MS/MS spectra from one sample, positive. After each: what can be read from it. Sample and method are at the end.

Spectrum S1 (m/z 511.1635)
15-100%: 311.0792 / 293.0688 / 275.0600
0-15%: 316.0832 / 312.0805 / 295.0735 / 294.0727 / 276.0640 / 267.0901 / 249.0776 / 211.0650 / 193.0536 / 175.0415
Tentative formulas, best first: C25H27N4O6S+ (score 0.08, explains 100%). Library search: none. Elutes at 243 s.

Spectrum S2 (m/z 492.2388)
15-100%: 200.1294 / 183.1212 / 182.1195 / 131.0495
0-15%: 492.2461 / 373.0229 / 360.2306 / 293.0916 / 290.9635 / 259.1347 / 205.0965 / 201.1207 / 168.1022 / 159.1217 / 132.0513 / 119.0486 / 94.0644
Low-mass fragments fit 168.1022 C9H14NO2+, 94.0644 C6H8N+. No formula scored well. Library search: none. Elutes at 282 s.

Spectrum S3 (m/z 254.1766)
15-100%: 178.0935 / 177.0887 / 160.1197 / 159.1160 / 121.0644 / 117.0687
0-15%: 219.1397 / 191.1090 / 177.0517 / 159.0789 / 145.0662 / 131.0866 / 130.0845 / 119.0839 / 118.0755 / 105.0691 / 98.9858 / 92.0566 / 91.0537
No formula scored well. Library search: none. Elutes at 282 s.

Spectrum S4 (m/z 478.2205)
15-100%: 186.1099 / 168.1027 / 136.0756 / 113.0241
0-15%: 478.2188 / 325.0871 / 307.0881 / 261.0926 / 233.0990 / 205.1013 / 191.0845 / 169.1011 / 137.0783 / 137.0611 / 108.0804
Low-mass fragments fit 136.0756 C8H10NO+, 108.0804 C7H10N+. No formula scored well. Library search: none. Elutes at 286 s.

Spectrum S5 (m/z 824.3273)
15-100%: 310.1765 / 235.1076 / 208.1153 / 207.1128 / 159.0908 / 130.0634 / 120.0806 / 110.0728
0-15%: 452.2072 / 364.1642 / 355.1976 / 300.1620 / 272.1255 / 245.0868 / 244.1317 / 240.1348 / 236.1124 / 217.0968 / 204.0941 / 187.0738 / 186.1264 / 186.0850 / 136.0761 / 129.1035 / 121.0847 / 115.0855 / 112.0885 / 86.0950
Low-mass fragments fit 159.0908 C10H11N2+, 136.0761 C8H10NO+, 120.0806 C8H10N+, 115.0855 C5H11N2O+. No formula scored well. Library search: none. Elutes at 295 s.

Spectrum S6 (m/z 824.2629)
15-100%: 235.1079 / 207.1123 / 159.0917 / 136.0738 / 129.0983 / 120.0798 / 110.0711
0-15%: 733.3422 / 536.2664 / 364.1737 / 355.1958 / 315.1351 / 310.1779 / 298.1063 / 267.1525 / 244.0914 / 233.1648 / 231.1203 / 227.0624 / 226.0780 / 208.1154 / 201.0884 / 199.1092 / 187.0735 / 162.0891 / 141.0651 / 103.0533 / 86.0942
Low-mass fragments fit 141.0651 C6H9N2O2+, 120.0798 C8H10N+, 103.0533 C8H7+. No formula scored well. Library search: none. Elutes at 297 s.

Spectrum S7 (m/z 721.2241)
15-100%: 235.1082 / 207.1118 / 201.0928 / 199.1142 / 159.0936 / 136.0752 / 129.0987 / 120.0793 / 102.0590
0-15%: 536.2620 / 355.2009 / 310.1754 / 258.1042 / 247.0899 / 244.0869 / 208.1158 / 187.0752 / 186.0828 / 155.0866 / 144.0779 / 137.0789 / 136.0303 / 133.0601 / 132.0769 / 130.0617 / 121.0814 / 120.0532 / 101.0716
Low-mass fragments fit 101.0716 C4H9N2O+. No formula scored well. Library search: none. Elutes at 301 s.

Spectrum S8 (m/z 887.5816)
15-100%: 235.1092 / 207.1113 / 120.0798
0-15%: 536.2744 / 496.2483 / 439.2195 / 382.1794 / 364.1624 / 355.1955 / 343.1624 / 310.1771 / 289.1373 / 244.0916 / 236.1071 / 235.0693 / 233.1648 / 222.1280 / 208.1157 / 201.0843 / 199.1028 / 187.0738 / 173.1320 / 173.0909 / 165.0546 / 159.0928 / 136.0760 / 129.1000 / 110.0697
Low-mass fragments fit 173.1320 C13H17+, 173.0909 C7H13N2O3+, 136.0760 C8H10NO+, 120.0798 C8H10N+. No formula scored well. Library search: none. Elutes at 302 s.

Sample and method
Organism: Homo sapiens
Instrument: maXis
Sample metadata: material: plasma
Data set: S aureus infection biomarkers
Repository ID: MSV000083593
